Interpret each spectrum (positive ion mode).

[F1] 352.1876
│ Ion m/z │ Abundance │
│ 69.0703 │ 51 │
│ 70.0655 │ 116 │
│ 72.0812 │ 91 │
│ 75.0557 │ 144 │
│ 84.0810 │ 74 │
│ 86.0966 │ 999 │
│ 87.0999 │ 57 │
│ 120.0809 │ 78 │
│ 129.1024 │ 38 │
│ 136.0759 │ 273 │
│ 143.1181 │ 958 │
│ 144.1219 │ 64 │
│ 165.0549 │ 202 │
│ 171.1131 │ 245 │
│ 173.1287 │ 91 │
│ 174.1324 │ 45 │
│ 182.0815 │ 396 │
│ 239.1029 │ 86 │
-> [M+H]+ of C17H25N3O5; a weak lead is Gly-Ile-Tyr, CCC(C)C(NC(=O)CN)C(=O)NC(Cc1ccc(O)cc1)C(=O)O or something close to it. It comes off at 1.8 min.
Chance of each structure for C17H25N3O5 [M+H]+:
- Gly-Leu-Tyr, CC(C)CC(NC(=O)CN)C(=O)NC(Cc1ccc(O)cc1)C(=O)O 0.07
- Gly-Ile-Tyr, CCC(C)C(NC(=O)CN)C(=O)NC(Cc1ccc(O)cc1)C(=O)O 0.06
- Ile-Gly-Tyr, CCC(C)C(N)C(=O)NCC(=O)NC(Cc1ccc(O)cc1)C(=O)O 0.06
- Leu-Gly-Tyr, CC(C)CC(N)C(=O)NCC(=O)NC(Cc1ccc(O)cc1)C(=O)O 0.05
- something else 0.76
Fragment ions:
- 69.0703: C5H9+
- 70.0655: C4H8N+
- 72.0812: C4H10N+
- 75.0557: C2H7N2O+
- 84.0810: C5H10N+
- 86.0966: C5H12N+
- 136.0759: C8H10NO+
- 143.1181: C7H15N2O+
- 165.0549: C9H9O3+ loss of C8H17N3O2
- 171.1131: C8H15N2O2+ loss of C9H11NO3
- 173.1287: C8H17N2O2+ loss of C9H9NO3
- 182.0815: C9H12NO3+ loss of C8H14N2O2
- 239.1029: C11H15N2O4+ loss of C6H11NO

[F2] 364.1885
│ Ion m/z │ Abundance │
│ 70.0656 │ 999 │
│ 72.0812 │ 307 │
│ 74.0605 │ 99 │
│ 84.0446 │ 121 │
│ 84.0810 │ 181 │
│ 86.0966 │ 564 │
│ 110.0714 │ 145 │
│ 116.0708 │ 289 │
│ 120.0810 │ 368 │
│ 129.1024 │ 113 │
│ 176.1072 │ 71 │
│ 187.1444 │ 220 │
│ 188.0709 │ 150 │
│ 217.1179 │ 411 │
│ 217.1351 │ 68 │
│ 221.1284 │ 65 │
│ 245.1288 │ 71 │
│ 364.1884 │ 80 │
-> Ion formula probably C15H30N3O5S+. It comes off at 1.8 min.
Fragment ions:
- 70.0656: C4H8N+
- 72.0812: C4H10N+
- 74.0605: C3H8NO+
- 84.0446: C4H6NO+
- 84.0810: C5H10N+
- 86.0966: C5H12N+
- 110.0714: C5H8N3+
- 116.0708: C5H10NO2+
- 129.1024: C6H13N2O+
- 176.1072: C11H14NO+ loss of C4H16N2O4S
- 187.1444: C9H19N2O2+ loss of C6H11NO3S
- 188.0709: C11H10NO2+ loss of C4H20N2O3S
- 217.1179: C9H17N2O4+ loss of C6H13NOS
- 217.1351: C13H17N2O+ loss of C2H13NO4S
- 221.1284: C12H17N2O2+ loss of C3H13NO3S
- 245.1288: C14H17N2O2+ loss of CH13NO3S
- 364.1884: C15H30N3O5S+ precursor

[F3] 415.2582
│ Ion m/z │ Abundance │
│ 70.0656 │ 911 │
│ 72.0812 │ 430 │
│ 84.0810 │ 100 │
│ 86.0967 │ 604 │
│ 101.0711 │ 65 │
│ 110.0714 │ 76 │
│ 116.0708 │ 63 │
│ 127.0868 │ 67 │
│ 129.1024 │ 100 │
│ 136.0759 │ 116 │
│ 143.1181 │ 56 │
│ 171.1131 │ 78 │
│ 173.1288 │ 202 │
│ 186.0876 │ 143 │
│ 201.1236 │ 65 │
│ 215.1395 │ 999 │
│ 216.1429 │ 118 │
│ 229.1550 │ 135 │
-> C19H35N4O6+; most likely C19H34N4O6 as [M+H]+. No structure assigned. This scan alone may not settle the call. It comes off at 1.8 min.
Fragment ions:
- 70.0656: C4H8N+
- 72.0812: C4H10N+
- 84.0810: C5H10N+
- 86.0967: C5H12N+
- 101.0711: C4H9N2O+
- 110.0714: C5H8N3+
- 116.0708: C5H10NO2+
- 127.0868: C6H11N2O+
- 129.1024: C6H13N2O+
- 136.0759: C8H10NO+
- 143.1181: C7H15N2O+
- 171.1131: C8H15N2O2+
- 173.1288: C8H17N2O2+
- 186.0876: C7H12N3O3+
- 201.1236: C9H17N2O3+
- 215.1395: C10H19N2O3+
- 229.1550: C11H21N2O3+ loss of C8H14N2O3

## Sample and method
Organism: Mus musculus
MS platform: Q Exactive
Method: C18 UHPLC, Q Exactive, positive mode
Material: feces
Strain: C57BL/6N
Dataset: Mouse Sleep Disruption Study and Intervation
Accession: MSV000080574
